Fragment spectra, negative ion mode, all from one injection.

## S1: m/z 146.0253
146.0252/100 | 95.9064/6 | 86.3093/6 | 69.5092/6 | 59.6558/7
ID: Ion formula probably C8H4NO2-. A better scan would help confirm this. Retention time: 954 s. Energy setting: 40.

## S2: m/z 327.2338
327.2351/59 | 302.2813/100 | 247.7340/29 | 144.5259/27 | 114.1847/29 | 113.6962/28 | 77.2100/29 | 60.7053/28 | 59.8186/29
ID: Ion formula probably C22H31O2-. A better scan would help confirm this. Some main peaks are unassigned, so the spectrum may be mixed. Retention time: 955 s. Energy setting: 40.

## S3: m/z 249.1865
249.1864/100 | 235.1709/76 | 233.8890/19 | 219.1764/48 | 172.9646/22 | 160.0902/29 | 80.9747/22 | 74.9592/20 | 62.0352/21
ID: Neutral losses: CH2O to 219.1764. Composition C16H25O2-; not identified further. A better scan would help confirm this. Confidence 0.93. Retention time: 960 s. Energy setting: 40.

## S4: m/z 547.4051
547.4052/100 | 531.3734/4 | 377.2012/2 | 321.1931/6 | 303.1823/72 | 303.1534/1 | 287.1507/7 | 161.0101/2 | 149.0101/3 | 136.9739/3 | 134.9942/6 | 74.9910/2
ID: Formula candidates: C30H59O6S- 0.69. Top candidate: [M-H]- of C30H60O6S. Assuming C30H59O6S-: fragment formulas: 303.1823 C15H27O6-, 287.1507 C14H23O6-, 134.9942 C3H3O6-. Retention time: 960 s. Energy setting: 40.

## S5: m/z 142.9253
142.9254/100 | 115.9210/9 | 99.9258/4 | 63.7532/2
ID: Ion formula probably C3BrN2-. Retention time: 963 s. Energy setting: 40.

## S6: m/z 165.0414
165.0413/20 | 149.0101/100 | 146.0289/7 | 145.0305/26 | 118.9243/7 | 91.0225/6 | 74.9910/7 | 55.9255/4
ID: Formula candidates: C6H13OS2- 0.40. Retention time: 968 s. Energy setting: 40.

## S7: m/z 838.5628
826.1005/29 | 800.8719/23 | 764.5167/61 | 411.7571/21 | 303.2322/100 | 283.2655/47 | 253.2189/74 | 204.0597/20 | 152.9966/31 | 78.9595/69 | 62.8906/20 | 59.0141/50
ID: Composition C46H81NO10P-; not identified further. Confidence 0.92. Retention time: 958 s. Energy setting: 40.

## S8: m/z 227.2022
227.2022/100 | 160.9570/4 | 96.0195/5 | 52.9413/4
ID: Ion formula probably C14H27O2-. Retention time: 959 s. Energy setting: 40.

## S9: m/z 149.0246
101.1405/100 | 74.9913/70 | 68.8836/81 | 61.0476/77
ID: Ion formula probably C8H5O3-. Retention time: 969 s. Energy setting: 40.

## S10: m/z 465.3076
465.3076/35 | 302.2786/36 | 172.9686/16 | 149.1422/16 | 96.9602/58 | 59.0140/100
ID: Ion formula probably C27H45O4S-. A better scan would help confirm this. Confidence 0.87. Retention time: 967 s. Energy setting: 40.

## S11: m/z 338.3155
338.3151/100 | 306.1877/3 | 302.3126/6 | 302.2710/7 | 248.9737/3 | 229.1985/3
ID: Ion formula probably C22H41O2-. What was isolated is the M+1 isotope of that ion. Retention time: 963 s. Energy setting: 40.

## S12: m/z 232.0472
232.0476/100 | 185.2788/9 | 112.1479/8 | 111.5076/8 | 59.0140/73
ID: Ion formula probably C8H10NO7-. A better scan would help confirm this. Confidence 0.78. Retention time: 958 s. Energy setting: 40.
Candidates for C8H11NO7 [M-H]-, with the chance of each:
  2,3-diacetyloxy-4-amino-4-oxobutanoic acid, CC(=O)OC(C(N)=O)C(OC(C)=O)C(=O)O 0.17
  CC(=O)OC1COC2C(O[N+](=O)[O-])COC12 0.04
  not listed 0.79

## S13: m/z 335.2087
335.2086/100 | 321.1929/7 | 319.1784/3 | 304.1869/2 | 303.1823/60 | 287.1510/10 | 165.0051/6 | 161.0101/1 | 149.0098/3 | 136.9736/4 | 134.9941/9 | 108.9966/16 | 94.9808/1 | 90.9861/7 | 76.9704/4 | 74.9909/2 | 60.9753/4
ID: Neutral losses: CH4O to 303.1823. Formula candidates: C16H31O7- 0.88. Top candidate: [M-H]- of C16H32O7. Assuming C16H31O7-: fragments: 321.1929 C15H29O7-, 303.1823 C15H27O6-, 287.1510 C14H23O6-, 134.9941 C3H3O6-. Retention time: 967 s. Energy setting: 40.

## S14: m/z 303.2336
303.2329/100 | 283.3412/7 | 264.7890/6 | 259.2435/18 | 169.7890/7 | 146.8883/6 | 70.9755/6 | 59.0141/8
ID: Neutral losses: CO2 to 259.2435. Fragments: 259.2435 C19H31-, 59.0141 C2H3O2-. Ion formula probably C20H31O2-. May be an in-source fragment. Retention time: 962 s. Energy setting: 40.

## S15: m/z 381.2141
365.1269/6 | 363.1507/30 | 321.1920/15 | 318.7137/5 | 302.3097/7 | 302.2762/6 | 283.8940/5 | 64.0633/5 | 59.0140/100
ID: Neutral losses: C2H4O2 to 321.1920. Formula candidates: C17H33O9- 0.60. Assuming C17H33O9-: assigned ions: 321.1920 C15H29O7-, 59.0140 C2H3O2-. Retention time: 961 s. Energy setting: 40.

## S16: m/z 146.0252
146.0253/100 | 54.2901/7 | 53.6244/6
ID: Ion formula probably C8H4NO2-. A better scan would help confirm this. Retention time: 965 s. Energy setting: 40.

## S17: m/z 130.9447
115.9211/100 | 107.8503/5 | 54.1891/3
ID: Reads as inorganic or metal-containing ion. A better scan would help confirm this. Confidence 0.78. Retention time: 954 s. Energy setting: 40.

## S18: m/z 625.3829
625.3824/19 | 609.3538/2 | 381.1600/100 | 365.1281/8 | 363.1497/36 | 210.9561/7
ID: Formula candidates: C33H58N2O5PS- 0.50; C31H61O8S2- 0.50. Top candidate: [M-H]- of C33H59N2O5PS. Assuming C33H58N2O5PS-: assigned ions: 381.1600 C18H26N2O5P-, 365.1281 C17H22N2O5P-, 363.1497 C18H24N2O4P-. Retention time: 961 s. Energy setting: 40.

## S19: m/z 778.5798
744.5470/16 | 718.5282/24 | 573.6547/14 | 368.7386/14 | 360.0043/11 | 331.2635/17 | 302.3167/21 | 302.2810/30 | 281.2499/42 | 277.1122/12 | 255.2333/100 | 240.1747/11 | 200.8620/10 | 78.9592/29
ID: C45H81NO7P-; most likely C45H82NO7P as [M-H]-. No structure assigned. Class: Glycerophospholipids. A better scan would help confirm this. Confidence 0.87. Retention time: 966 s. Energy setting: 40.

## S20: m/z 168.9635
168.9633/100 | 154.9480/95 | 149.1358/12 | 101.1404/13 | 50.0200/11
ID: Reads as inorganic or metal-containing ion. A better scan would help confirm this. Confidence 0.78. Retention time: 965 s. Energy setting: 40.

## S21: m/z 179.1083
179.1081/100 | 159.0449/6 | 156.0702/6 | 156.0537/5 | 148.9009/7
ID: Ion formula probably C11H15O2-. Retention time: 968 s. Energy setting: 40.

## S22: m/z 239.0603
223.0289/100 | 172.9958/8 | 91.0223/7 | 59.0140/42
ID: Main product ions: 223.0289 C7H11O6S-, 91.0223 C3H7OS-, 59.0140 C2H3O2-. Ion formula probably C8H15O6S-. Confidence 0.66. The spectrum may be mixed. Retention time: 960 s. Energy setting: 40.

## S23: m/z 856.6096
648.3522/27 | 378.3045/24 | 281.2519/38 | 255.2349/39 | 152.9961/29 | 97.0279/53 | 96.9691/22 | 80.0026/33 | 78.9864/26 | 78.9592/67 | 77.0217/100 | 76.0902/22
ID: Ion formula probably C47H87NO10P-. This spectrum alone may not be enough to confirm it. Some main peaks are unassigned, so the spectrum may be mixed. Retention time: 968 s. Energy setting: 40.

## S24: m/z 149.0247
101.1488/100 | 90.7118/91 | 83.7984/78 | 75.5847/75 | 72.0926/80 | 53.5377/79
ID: Composition C8H5O3-; not identified further. A better scan would help confirm this. Some main peaks are unassigned, so the spectrum may be mixed. Retention time: 958 s. Energy setting: 40.

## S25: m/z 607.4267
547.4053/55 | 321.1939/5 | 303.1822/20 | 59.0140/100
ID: Neutral losses: C2H4O2 to 547.4053. Retention time: 955 s. Energy setting: 40.

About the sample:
Organism or sample type: Mus musculus
Instrument: Thermo Q Exactive HF hybrid Orbitrap
Run details: genotype: Shank3b knockout; material: anterior cingulate cortex; sample source: Anterior Cingulate Cortex; chromatography: Reversed phase; Thermo Hypersil GOLD aQ (100 x 2.1mm,1.9um); treatment: KO
Title: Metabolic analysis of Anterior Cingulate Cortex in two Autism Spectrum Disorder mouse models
